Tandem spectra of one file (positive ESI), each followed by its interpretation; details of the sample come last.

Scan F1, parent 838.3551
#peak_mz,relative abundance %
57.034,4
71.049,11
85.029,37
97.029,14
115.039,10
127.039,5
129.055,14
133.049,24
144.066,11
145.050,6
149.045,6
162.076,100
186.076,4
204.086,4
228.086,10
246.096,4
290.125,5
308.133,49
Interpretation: Fragments with one fitting formula: 144.066 C6H10NO3+, 129.055 C6H9O3+, 127.039 C6H7O3+, 115.039 C5H7O3+, 97.029 C5H5O2+, 85.029 C4H5O2+, 71.049 C4H7O+. Retention time: 0.5 min.

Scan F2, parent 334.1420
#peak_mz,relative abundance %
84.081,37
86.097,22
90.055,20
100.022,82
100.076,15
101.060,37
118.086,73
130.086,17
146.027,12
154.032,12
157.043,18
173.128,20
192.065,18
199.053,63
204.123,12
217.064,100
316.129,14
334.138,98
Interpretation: Tentative formulas, best first: C13H24N3O5S+ (96% of fragment height). Fragments with one fitting formula: 130.086 C6H12NO2+, 118.086 C5H12NO2+, 101.060 C5H9O2+, 100.076 C5H10NO+, 90.055 C3H8NO2+, 86.097 C5H12N+, 84.081 C5H10N+. Retention time: 0.5 min.

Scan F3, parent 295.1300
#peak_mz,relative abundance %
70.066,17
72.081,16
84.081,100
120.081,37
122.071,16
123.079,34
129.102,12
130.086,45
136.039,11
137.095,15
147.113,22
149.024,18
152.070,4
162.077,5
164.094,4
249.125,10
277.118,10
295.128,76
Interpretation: C14H19N2O5+; most likely C14H18N2O5 as [M+H]+. No structure assigned. (p = 0.75). Retention time: 0.5 min.
Assigned peaks: 295.128: C14H19N2O5+ (precursor) | 277.118: C14H17N2O4+ | 152.070: C8H10NO2+ | 149.024: C8H5O3+ | 147.113: C6H15N2O2+ | 136.039: C7H6NO2+ | 130.086: C6H12NO2+ | 129.102: C6H13N2O+ | 120.081: C8H10N+ | 84.081: C5H10N+ | 72.081: C4H10N+ | 70.066: C4H8N+

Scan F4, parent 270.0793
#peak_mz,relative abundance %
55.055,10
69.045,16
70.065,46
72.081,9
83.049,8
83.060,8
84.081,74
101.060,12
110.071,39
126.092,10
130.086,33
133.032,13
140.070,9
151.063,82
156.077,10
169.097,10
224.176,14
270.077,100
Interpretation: Tentative formulas, best first: C12H16NO4S+ (68% of fragment height). If right, neutral C12H15NO4S, [M+H]+. Under C12H16NO4S+: assigned ions: 140.070 C7H10NO2+, 133.032 C5H9O2S+, 130.086 C6H12NO2+, 126.092 C7H12NO+, 101.060 C5H9O2+, 84.081 C5H10N+, 83.049 C5H7O+, 72.081 C4H10N+, 70.065 C4H8N+, 55.055 C4H7+. Retention time: 0.6 min.

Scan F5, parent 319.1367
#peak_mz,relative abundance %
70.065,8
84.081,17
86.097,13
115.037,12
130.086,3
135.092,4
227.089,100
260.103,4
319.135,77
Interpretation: Fragments with one fitting formula: 86.097 C5H12N+, 84.081 C5H10N+, 70.065 C4H8N+. Retention time: 0.6 min.

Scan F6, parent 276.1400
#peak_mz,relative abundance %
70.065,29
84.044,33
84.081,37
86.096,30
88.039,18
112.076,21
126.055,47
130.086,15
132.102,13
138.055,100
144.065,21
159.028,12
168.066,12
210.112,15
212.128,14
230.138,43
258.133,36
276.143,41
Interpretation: Fragments with one fitting formula: 132.102 C6H14NO2+, 112.076 C6H10NO+, 86.096 C5H12N+, 84.081 C5H10N+, 84.044 C4H6NO+, 70.065 C4H8N+. Retention time: 0.4 min.

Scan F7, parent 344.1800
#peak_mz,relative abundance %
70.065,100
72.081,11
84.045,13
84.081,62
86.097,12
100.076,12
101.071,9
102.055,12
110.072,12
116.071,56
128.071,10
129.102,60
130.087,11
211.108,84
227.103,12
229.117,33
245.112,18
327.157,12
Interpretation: Tentative formulas, best first: C15H26N3O6+ (96% of fragment height). If right, neutral C15H25N3O6, [M+H]+. Under C15H26N3O6+: fragment formulas: 245.112 C10H17N2O5+, 229.117 C10H17N2O4+, 227.103 C10H15N2O4+, 211.108 C10H15N2O3+, 130.087 C6H12NO2+, 129.102 C6H13N2O+, 128.071 C6H10NO2+, 116.071 C5H10NO2+, 110.072 C5H8N3+, 102.055 C4H8NO2+, 101.071 C4H9N2O+, 100.076 C5H10NO+, 86.097 C5H12N+, 84.081 C5H10N+, 84.045 C4H6NO+, 72.081 C4H10N+, 70.065 C4H8N+. Retention time: 0.4 min.

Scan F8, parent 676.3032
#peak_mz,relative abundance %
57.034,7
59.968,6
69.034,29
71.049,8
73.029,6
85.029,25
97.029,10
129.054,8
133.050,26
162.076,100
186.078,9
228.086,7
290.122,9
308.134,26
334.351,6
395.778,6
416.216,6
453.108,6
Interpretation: Fragments with one fitting formula: 97.029 C5H5O2+, 85.029 C4H5O2+, 73.029 C3H5O2+, 71.049 C4H7O+, 69.034 C4H5O+, 57.034 C3H5O+. Retention time: 0.6 min.

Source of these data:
Organism: Mus musculus
Instrument: Q Exactive
Treatment: MV
Time: post stress
Extract: methanol-water (1:1)
Method: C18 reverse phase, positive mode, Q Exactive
Sleep: sleep deprivation
Latitude and longitude as deposited: 42.06 N, 87.67 W
Strain: C57BL/6N
Material: stool
Dataset: ONR Primary - Stool
